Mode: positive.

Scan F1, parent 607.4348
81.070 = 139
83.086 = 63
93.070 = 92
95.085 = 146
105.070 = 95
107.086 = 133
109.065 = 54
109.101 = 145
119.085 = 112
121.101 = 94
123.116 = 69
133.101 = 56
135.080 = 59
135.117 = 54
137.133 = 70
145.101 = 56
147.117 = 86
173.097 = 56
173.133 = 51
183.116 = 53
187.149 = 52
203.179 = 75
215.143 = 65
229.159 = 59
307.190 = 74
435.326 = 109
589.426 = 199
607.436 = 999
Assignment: Ion formula C39H59O5+; adduct and structure open. A better scan would help confirm this. (p = 0.96). tR 7.3 min.
Peaks:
m/z 81.070 C6H9+
m/z 83.086 C6H11+
m/z 93.070 C7H9+
m/z 95.085 C7H11+
m/z 105.070 C8H9+
m/z 107.086 C8H11+
m/z 109.065 C7H9O+
m/z 109.101 C8H13+
m/z 119.085 C9H11+
m/z 123.116 C9H15+
m/z 133.101 C10H13+
m/z 135.117 C10H15+
m/z 137.133 C10H17+
m/z 145.101 C11H13+
m/z 147.117 C11H15+
m/z 173.097 C12H13O+
m/z 173.133 C13H17+
m/z 183.116 C14H15+
m/z 187.149 C14H19+
m/z 203.179 C15H23+
m/z 215.143 C15H19O+
m/z 229.159 C16H21O+
m/z 307.190 C18H27O4+
m/z 435.326 C30H43O2+
m/z 589.426 C39H57O4+
m/z 607.436 C39H59O5+ (precursor)

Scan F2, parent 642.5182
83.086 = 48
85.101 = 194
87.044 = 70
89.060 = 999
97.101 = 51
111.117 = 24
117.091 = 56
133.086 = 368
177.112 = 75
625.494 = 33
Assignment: [M+NH4]+ of C33H68O10; a weak lead is CCCCCCCCCCCCCCCOCCOCCOCCOCCOCCOCCOCCOCCOCCO or something close to it. (p = 0.51). tR 7.5 min.
Ranked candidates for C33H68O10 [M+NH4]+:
CCCCCCCCCCCCCCCOCCOCCOCCOCCOCCOCCOCCOCCOCCO 0.51
none of these 0.49
Peaks:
m/z 83.086 C6H11+
m/z 85.101 C6H13+
m/z 87.044 C4H7O2+
m/z 89.060 C4H9O2+
m/z 97.101 C7H13+
m/z 117.091 C6H13O2+
m/z 133.086 C6H13O3+
m/z 177.112 C8H17O4+

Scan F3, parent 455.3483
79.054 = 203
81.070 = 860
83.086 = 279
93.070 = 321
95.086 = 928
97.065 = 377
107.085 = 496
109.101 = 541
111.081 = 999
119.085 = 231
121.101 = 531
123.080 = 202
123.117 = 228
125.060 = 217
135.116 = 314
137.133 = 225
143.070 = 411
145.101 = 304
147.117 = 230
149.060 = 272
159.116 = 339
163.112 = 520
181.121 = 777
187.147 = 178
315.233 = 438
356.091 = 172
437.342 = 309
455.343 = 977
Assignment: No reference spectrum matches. Tentative formulas, best first: C25H47N2O5+ (score 0.46, explains 84%). Small ions: 163.112 C11H15O+, 159.116 C12H15+, 147.117 C11H15+, 145.101 C11H13+, 143.070 C7H11O3+, 137.133 C10H17+, 135.116 C10H15+, 125.060 C7H9O2+, 123.117 C9H15+, 123.080 C8H11O+, 119.085 C9H11+, 111.081 C7H11O+, 109.101 C8H13+, 107.085 C8H11+, 95.086 C7H11+, 93.070 C7H9+, 83.086 C6H11+, 81.070 C6H9+, 79.054 C6H7+. tR 7.4 min.

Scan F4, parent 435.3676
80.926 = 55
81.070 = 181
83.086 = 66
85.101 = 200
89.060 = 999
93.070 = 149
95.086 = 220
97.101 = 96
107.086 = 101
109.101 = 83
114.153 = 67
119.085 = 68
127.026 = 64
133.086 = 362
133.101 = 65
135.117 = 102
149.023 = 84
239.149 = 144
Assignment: [M+H]+ of C24H50O6; a weak lead is CCCCCCCCCCCCCCOCCOCCOCCOCCOCCO or something close to it. (p = 0.51). tR 7.3 min.
Ranked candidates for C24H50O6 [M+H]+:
CCCCCCCCCCCCCCOCCOCCOCCOCCOCCO 0.51
none of these 0.49
Peaks:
m/z 81.070 C6H9+
m/z 83.086 C6H11+
m/z 85.101 C6H13+
m/z 93.070 C7H9+
m/z 95.086 C7H11+
m/z 97.101 C7H13+
m/z 107.086 C8H11+
m/z 109.101 C8H13+
m/z 119.085 C9H11+
m/z 133.101 C10H13+
m/z 135.117 C10H15+
m/z 239.149 C10H23O6+

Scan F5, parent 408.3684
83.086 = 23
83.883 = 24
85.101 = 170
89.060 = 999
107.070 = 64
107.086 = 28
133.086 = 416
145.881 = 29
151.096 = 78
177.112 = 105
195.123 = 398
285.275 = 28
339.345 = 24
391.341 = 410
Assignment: [M+NH4]+ of C22H46O5; a weak lead is 2-[2-[2-(2-tetradecoxyethoxy)ethoxy]ethoxy]ethanol, CCCCCCCCCCCCCCOCCOCCOCCOCCO or something close to it. (p = 0.68). tR 7.4 min.
Ranked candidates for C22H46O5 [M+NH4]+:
2-[2-[2-(2-tetradecoxyethoxy)ethoxy]ethoxy]ethanol, CCCCCCCCCCCCCCOCCOCCOCCOCCO 0.68
none of these 0.32
Peaks:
m/z 85.101 C6H13+
m/z 107.070 C4H11O3+
m/z 151.096 C6H15O4+
m/z 195.123 C8H19O5+
m/z 391.341 C22H47O5+

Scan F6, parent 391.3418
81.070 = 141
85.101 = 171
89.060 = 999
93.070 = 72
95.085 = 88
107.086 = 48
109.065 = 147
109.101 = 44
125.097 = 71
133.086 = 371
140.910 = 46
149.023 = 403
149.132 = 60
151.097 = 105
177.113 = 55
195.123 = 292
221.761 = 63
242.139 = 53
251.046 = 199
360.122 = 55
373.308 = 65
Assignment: [M+H]+ of C22H46O5; a weak lead is 2-[2-[2-(2-tetradecoxyethoxy)ethoxy]ethoxy]ethanol, CCCCCCCCCCCCCCOCCOCCOCCOCCO or something close to it. (p = 0.67). tR 7.4 min.
Ranked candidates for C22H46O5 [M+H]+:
2-[2-[2-(2-tetradecoxyethoxy)ethoxy]ethoxy]ethanol, CCCCCCCCCCCCCCOCCOCCOCCOCCO 0.67
none of these 0.33
Peaks:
m/z 81.070 C6H9+
m/z 85.101 C6H13+
m/z 93.070 C7H9+
m/z 95.085 C7H11+
m/z 107.086 C8H11+
m/z 109.065 C7H9O+
m/z 109.101 C8H13+
m/z 149.132 C11H17+
m/z 151.097 C6H15O4+
m/z 195.123 C8H19O5+

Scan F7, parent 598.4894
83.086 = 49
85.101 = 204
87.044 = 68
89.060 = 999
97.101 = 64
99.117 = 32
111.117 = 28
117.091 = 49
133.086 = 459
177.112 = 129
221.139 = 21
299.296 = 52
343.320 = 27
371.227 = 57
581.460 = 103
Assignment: [M+NH4]+ of C31H64O9; a weak lead is CCCCCCCCCCCCCCCOCCOCCOCCOCCOCCOCCOCCOCCO or something close to it. (p = 0.68). tR 7.6 min.
Ranked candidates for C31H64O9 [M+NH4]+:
CCCCCCCCCCCCCCCOCCOCCOCCOCCOCCOCCOCCOCCO 0.68
none of these 0.32
Peaks:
m/z 83.086 C6H11+
m/z 85.101 C6H13+
m/z 87.044 C4H7O2+
m/z 97.101 C7H13+
m/z 117.091 C6H13O2+
m/z 299.296 C19H39O2+
m/z 371.227 C16H35O9+
m/z 581.460 C31H65O9+

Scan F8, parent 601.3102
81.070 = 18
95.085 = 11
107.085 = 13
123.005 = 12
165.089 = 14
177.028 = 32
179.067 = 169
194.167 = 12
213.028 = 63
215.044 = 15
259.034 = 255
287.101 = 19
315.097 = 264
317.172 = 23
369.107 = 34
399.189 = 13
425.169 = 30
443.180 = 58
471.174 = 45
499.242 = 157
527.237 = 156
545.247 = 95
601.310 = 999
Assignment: C28H51NaO10P+; most likely C28H51O10P as [M+Na]+. No structure assigned. A better scan would help confirm this. (p = 0.78). tR 7.4 min.
Peaks:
m/z 81.070 C6H9+
m/z 95.085 C7H11+
m/z 107.085 C8H11+
m/z 123.005 C4H4NaO3+
m/z 165.089 C8H14NaO2+
m/z 177.028 C4H11NaO4P+
m/z 179.067 C8H12NaO3+
m/z 213.028 C7H11NaO4P+
m/z 215.044 C7H13NaO4P+
m/z 259.034 C8H13NaO6P+
m/z 287.101 C11H21NaO5P+
m/z 315.097 C12H21NaO6P+
m/z 369.107 C15H23NaO7P+
m/z 399.189 C18H33NaO6P+
m/z 425.169 C19H31NaO7P+
m/z 443.180 C19H33NaO8P+
m/z 471.174 C20H33NaO9P+
m/z 499.242 C23H41NaO8P+
m/z 527.237 C24H41NaO9P+
m/z 545.247 C24H43NaO10P+
m/z 601.310 C28H51NaO10P+ (precursor)

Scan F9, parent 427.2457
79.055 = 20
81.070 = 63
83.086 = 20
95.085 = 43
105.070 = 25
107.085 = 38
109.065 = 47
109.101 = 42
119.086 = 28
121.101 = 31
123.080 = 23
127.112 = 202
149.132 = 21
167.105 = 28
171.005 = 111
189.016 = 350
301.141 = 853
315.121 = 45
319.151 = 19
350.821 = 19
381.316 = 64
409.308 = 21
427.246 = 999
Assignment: C24H36NaO5+; most likely C24H36O5 as [M+Na]+. No structure assigned. (p = 0.84). tR 7.3 min.
Ranked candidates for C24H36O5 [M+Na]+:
2-O-octanoyl 1-O-octyl benzene-1,2-dicarboxylate, CCCCCCCCOC(=O)c1ccccc1C(=O)OC(=O)CCCCCCC 0.11
CCCCC(CC)COC(=O)c1ccccc1C(=O)OCC(CC)CCC(C)=O (in silico) 0.06
none of these 0.83
Peaks:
m/z 81.070 C6H9+
m/z 95.085 C7H11+
m/z 107.085 C8H11+
m/z 109.065 C7H9O+
m/z 109.101 C8H13+
m/z 127.112 C8H15O+
m/z 189.016 C8H6NaO4+
m/z 301.141 C16H22NaO4+
m/z 315.121 C16H20NaO5+
m/z 427.246 C24H36NaO5+ (precursor)

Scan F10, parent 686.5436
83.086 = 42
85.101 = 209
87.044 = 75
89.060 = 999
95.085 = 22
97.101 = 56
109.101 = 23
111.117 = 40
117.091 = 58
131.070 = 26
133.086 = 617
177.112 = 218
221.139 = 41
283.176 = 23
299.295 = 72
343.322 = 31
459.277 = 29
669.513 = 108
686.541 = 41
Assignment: [M+NH4]+ of C35H72O11; a weak lead is CCCCCCCCCCCCCCCOCCOCCOCCOCCOCCOCCOCCOCCOCCOCCO or something close to it. Class: Organooxygen compounds. (p = 0.52). tR 7.5 min.
Ranked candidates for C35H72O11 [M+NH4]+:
CCCCCCCCCCCCCCCOCCOCCOCCOCCOCCOCCOCCOCCOCCOCCO 0.40
none of these 0.60
Peaks:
m/z 83.086 C6H11+
m/z 85.101 C6H13+
m/z 87.044 C4H7O2+
m/z 89.060 C4H9O2+
m/z 97.101 C7H13+
m/z 111.117 C8H15+
m/z 117.091 C6H13O2+
m/z 133.086 C6H13O3+
m/z 177.112 C8H17O4+
m/z 221.139 C10H21O5+
m/z 299.295 C19H39O2+
m/z 669.513 C35H73O11+
m/z 686.541 C35H76NO11+ (precursor)

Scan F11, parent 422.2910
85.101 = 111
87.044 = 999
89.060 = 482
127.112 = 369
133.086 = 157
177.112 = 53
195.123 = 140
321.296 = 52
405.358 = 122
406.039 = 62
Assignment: Tentative composition C24H40NO5+. This ion alone may not settle the call. (p = 0.74). tR 7.3 min.
Peaks:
m/z 85.101 C6H13+
m/z 87.044 C4H7O2+
m/z 127.112 C8H15O+
m/z 195.123 C8H19O5+

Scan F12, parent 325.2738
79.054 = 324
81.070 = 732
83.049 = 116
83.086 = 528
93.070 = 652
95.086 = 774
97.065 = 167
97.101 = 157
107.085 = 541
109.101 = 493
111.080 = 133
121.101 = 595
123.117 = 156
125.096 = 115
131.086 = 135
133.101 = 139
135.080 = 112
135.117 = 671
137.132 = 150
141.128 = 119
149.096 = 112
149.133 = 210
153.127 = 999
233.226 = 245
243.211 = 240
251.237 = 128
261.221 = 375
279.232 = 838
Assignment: C20H37O3+; most likely C20H36O3 as [M+H]+. No structure assigned. Class: Fatty Acyls. (p = 0.99). tR 7.5 min.
Peaks:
m/z 79.054 C6H7+
m/z 81.070 C6H9+
m/z 83.049 C5H7O+
m/z 83.086 C6H11+
m/z 93.070 C7H9+
m/z 95.086 C7H11+
m/z 97.065 C6H9O+
m/z 97.101 C7H13+
m/z 107.085 C8H11+
m/z 109.101 C8H13+
m/z 111.080 C7H11O+
m/z 123.117 C9H15+
m/z 131.086 C10H11+
m/z 133.101 C10H13+
m/z 135.117 C10H15+
m/z 137.132 C10H17+
m/z 141.128 C9H17O+
m/z 149.096 C10H13O+
m/z 149.133 C11H17+
m/z 153.127 C10H17O+
m/z 233.226 C17H29+
m/z 243.211 C18H27+
m/z 251.237 C17H31O+
m/z 261.221 C18H29O+
m/z 279.232 C18H31O2+

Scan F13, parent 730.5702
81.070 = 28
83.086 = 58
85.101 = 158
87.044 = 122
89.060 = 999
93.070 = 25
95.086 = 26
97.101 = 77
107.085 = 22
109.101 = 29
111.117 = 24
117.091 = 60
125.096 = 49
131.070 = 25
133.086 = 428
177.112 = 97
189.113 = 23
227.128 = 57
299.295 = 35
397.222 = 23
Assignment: [M+NH4]+ of C37H76O12; a weak lead is CCCCCCCCCCCCCCCOCCOCCOCCOCCOCCOCCOCCOCCOCCOCCOCCO or something close to it. (p = 0.52). tR 7.5 min.
Ranked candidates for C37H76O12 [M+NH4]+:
CCCCCCCCCCCCCCCOCCOCCOCCOCCOCCOCCOCCOCCOCCOCCOCCO 0.41
none of these 0.59
Peaks:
m/z 83.086 C6H11+
m/z 85.101 C6H13+
m/z 87.044 C4H7O2+
m/z 89.060 C4H9O2+
m/z 97.101 C7H13+
m/z 117.091 C6H13O2+
m/z 133.086 C6H13O3+
m/z 177.112 C8H17O4+
m/z 227.128 C12H19O4+

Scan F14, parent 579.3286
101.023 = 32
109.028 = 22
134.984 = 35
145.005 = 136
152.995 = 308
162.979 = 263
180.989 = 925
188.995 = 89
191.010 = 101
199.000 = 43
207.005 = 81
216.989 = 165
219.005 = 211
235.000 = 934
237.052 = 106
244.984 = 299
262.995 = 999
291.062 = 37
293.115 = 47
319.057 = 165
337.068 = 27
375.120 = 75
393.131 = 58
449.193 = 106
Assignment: Tentative composition C28H52O10P+. (p = 0.67). tR 7.4 min.
Peaks:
m/z 145.005 C5H6O3P+
m/z 152.995 C3H6O5P+
m/z 162.979 C4H4O5P+
m/z 180.989 C4H6O6P+
m/z 188.995 C6H6O5P+
m/z 191.010 C6H8O5P+
m/z 199.000 C4H8O7P+
m/z 207.005 C6H8O6P+
m/z 216.989 C7H6O6P+
m/z 219.005 C7H8O6P+
m/z 235.000 C7H8O7P+
m/z 237.052 C8H14O6P+
m/z 244.984 C8H6O7P+
m/z 262.995 C8H8O8P+
m/z 293.115 C12H22O6P+
m/z 393.131 C16H26O9P+
m/z 449.193 C20H34O9P+

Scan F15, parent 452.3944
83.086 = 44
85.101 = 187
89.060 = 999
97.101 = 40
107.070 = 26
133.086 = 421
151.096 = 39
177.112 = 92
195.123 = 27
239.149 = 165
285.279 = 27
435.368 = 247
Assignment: [M+NH4]+ of C24H50O6; a weak lead is CCCCCCCCCCCCCCOCCOCCOCCOCCOCCO or something close to it. (p = 0.54). tR 7.3 min.
Ranked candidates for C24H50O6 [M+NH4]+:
CCCCCCCCCCCCCCOCCOCCOCCOCCOCCO 0.54
none of these 0.46
Peaks:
m/z 83.086 C6H11+
m/z 85.101 C6H13+
m/z 239.149 C10H23O6+
m/z 435.368 C24H51O6+

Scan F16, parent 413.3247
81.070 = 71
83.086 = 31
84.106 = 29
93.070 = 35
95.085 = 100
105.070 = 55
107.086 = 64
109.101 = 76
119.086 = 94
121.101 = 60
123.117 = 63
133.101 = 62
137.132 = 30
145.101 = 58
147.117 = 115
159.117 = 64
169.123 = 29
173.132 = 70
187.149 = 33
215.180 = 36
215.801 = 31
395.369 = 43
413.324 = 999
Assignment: [M+Na]+ of C22H46O5; a weak lead is 2-[2-[2-(2-tetradecoxyethoxy)ethoxy]ethoxy]ethanol, CCCCCCCCCCCCCCOCCOCCOCCOCCO or something close to it. Class: Organooxygen compounds. This ion alone may not settle the call. (p = 0.63). tR 7.4 min.
Peaks:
m/z 81.070 C6H9+
m/z 83.086 C6H11+
m/z 93.070 C7H9+
m/z 95.085 C7H11+
m/z 105.070 C8H9+
m/z 107.086 C8H11+
m/z 109.101 C8H13+
m/z 119.086 C9H11+
m/z 123.117 C9H15+
m/z 133.101 C10H13+
m/z 137.132 C10H17+
m/z 145.101 C11H13+
m/z 147.117 C11H15+
m/z 159.117 C12H15+
m/z 173.132 C13H17+
m/z 187.149 C14H19+
m/z 215.180 C16H23+
m/z 413.324 C22H46NaO5+ (precursor)

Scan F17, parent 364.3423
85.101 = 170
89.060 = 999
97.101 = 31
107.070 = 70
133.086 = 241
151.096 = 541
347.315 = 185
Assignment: [M+NH4]+ of C20H42O4; a weak lead is 2-[2-(2-tetradecoxyethoxy)ethoxy]ethanol, CCCCCCCCCCCCCCOCCOCCOCCO or something close to it. (p = 0.61). tR 7.4 min.
Ranked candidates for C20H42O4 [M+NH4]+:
2-[2-(2-tetradecoxyethoxy)ethoxy]ethanol, CCCCCCCCCCCCCCOCCOCCOCCO 0.61
none of these 0.39
Peaks:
m/z 85.101 C6H13+
m/z 107.070 C4H11O3+
m/z 151.096 C6H15O4+
m/z 347.315 C20H43O4+

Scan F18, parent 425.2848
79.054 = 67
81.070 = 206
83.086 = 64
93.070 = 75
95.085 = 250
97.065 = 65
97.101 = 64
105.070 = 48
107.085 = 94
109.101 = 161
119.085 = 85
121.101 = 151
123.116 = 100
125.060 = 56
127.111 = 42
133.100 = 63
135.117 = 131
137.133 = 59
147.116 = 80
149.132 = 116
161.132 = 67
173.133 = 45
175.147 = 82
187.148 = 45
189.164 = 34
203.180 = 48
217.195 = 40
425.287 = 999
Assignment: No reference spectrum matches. Tentative formulas, best first: C31H37O+ (score 0.79, explains 96%). Assuming C31H37O+: main product ions: 217.195 C16H25+, 203.180 C15H23+, 189.164 C14H21+, 187.148 C14H19+, 175.147 C13H19+, 173.133 C13H17+, 161.132 C12H17+, 149.132 C11H17+, 147.116 C11H15+, 137.133 C10H17+, 135.117 C10H15+, 133.100 C10H13+, 127.111 C8H15O+, 123.116 C9H15+, 119.085 C9H11+, 109.101 C8H13+, 107.085 C8H11+, 105.070 C8H9+, 97.101 C7H13+, 97.065 C6H9O+, 95.085 C7H11+, 93.070 C7H9+, 83.086 C6H11+, 81.070 C6H9+, 79.054 C6H7+. tR 7.4 min.

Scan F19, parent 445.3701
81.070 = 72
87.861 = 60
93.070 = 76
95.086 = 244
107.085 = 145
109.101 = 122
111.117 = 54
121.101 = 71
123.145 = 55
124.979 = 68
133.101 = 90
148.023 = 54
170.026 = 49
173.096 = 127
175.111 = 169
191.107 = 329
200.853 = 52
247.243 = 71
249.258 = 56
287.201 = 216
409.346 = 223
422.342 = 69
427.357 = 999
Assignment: C29H49O3+; most likely C29H48O3 as [M+H]+. No structure assigned. (p = 0.89). tR 7.5 min.
Peaks:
m/z 81.070 C6H9+
m/z 93.070 C7H9+
m/z 95.086 C7H11+
m/z 107.085 C8H11+
m/z 109.101 C8H13+
m/z 111.117 C8H15+
m/z 133.101 C10H13+
m/z 173.096 C12H13O+
m/z 175.111 C12H15O+
m/z 191.107 C12H15O2+
m/z 247.243 C18H31+
m/z 249.258 C18H33+
m/z 287.201 C19H27O2+
m/z 409.346 C29H45O+
m/z 427.357 C29H47O2+

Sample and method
Study organism: Homo sapiens
Acquired on: Q Exactive
Run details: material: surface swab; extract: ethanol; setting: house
Data set: Homechem LCMS data
MassIVE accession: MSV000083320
